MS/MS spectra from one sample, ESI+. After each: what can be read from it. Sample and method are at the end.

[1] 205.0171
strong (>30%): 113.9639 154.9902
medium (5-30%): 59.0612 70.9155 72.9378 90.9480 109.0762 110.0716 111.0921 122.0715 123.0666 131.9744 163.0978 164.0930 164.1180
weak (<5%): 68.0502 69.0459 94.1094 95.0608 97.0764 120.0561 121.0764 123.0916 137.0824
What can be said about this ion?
Likely inorganic or metal-containing ion. (p = 0.80). Retention time: 614 s.

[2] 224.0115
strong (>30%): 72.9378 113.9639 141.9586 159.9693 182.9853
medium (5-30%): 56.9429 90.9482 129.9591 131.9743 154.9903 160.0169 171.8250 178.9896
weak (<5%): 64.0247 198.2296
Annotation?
Likely inorganic or metal-containing ion. (p = 0.80). Retention time: 616 s.

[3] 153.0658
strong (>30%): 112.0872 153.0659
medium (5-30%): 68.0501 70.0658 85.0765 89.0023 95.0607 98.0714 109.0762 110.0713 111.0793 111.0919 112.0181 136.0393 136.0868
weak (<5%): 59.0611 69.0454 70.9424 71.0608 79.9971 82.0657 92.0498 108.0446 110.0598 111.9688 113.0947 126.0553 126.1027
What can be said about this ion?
Ion C7H9N2O2+, likely [M+H]+ of C7H8N2O2; structure open. Retention time: 609 s.

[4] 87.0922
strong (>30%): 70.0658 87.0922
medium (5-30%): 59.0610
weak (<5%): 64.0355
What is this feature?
Ion C4H11N2+, likely [M+H]+ of C4H10N2; structure open. (p = 0.76). Retention time: 612 s.
Chance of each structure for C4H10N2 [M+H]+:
  3-iminobutan-2-amine, CC(=N)C(C)N 37%
  2-methylcyclopropane-1,1-diamine, CC1CC1(N)N 8%
  pyrrolidin-3-amine, NC1CCNC1 3%
  none of these 52%
Peak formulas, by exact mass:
  59.0610 C2H7N2+ loss of C2H4
  70.0658 C4H8N+ loss of NH3
  87.0922 C4H11N2+ (precursor)

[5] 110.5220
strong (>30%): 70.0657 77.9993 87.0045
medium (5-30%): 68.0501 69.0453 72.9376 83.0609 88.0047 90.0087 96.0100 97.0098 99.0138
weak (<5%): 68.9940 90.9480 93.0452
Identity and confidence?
No confident formula. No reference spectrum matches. Retention time: 612 s.

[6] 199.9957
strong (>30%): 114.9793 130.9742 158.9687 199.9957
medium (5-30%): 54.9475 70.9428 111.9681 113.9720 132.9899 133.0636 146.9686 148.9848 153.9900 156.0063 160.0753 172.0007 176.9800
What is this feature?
Likely inorganic or metal-containing ion. (p = 0.80). Retention time: 600 s.

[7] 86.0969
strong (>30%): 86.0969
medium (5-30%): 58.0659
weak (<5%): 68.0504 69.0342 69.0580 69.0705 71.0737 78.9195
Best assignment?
Ion C5H12N+, likely [M+H]+ of C5H11N; structure open. (p = 0.75). Retention time: 610 s.
Peak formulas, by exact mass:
  58.0659 C3H8N+ loss of C2H4
  69.0705 C5H9+ loss of NH3
  86.0969 C5H12N+ (precursor)

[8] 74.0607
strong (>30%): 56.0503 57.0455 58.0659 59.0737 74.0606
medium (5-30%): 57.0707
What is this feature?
Ion C3H8NO+, likely [M+H]+ of C3H7NO; structure open. Retention time: 613 s.

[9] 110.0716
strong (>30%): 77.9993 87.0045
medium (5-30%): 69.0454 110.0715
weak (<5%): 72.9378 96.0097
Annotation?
Ion C5H8N3+, likely [M+H]+ of C5H7N3; structure open. Some main peaks are unassigned, so the spectrum may be mixed. Retention time: 602 s.

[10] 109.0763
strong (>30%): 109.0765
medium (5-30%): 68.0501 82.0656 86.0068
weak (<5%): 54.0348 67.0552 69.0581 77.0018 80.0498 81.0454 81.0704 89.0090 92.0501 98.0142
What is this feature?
Ion formula C6H9N2+; adduct and structure open. May be an in-source fragment. Retention time: 623 s.

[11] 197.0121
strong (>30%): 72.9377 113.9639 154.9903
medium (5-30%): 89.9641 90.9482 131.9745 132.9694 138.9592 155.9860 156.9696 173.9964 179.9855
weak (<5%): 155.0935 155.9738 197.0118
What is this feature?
Likely inorganic or metal-containing ion. (p = 0.80). Retention time: 598 s.

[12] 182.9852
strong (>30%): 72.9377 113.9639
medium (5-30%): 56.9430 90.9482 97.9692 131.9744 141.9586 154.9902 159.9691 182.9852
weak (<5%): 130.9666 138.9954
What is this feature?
Likely inorganic or metal-containing ion. (p = 0.80). Retention time: 598 s.

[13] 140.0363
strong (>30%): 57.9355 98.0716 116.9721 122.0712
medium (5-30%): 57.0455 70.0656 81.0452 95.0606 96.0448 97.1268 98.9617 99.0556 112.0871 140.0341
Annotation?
By mass alone: 96.0448 C5H6NO+. No confident formula. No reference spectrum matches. Retention time: 601 s.

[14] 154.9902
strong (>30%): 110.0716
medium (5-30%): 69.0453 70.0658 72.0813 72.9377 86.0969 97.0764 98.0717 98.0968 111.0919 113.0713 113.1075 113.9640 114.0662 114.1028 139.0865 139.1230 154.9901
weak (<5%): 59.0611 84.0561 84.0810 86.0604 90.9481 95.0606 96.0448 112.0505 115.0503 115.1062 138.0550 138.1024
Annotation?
Likely iron adduct ion: FeC4H7N2O+. A better scan would help confirm this. (p = 0.92). Retention time: 611 s.

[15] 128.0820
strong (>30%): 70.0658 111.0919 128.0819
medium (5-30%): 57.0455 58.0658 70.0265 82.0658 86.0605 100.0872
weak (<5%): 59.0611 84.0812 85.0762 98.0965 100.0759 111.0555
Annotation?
Tentative composition C5H10N3O+. Retention time: 623 s.

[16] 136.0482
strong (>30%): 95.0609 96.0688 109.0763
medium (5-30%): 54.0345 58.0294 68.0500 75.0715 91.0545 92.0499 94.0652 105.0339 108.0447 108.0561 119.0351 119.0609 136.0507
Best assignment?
By mass alone: 68.0500 C4H6N+, 58.0294 C2H4NO+, 54.0345 C3H4N+. No confident formula. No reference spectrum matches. Retention time: 617 s.

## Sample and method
MS platform: Q Exactive Plus
Study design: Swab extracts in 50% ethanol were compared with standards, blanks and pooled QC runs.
This injection: material: carnitine standard; method: positive mode, Q Exactive Plus; run type: standard
Title: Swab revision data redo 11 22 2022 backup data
Keywords: mass spectrometry, Carnitine, Cyclobenzaprine, Hydroxybupropion, Phenylacetyl L-glutamine
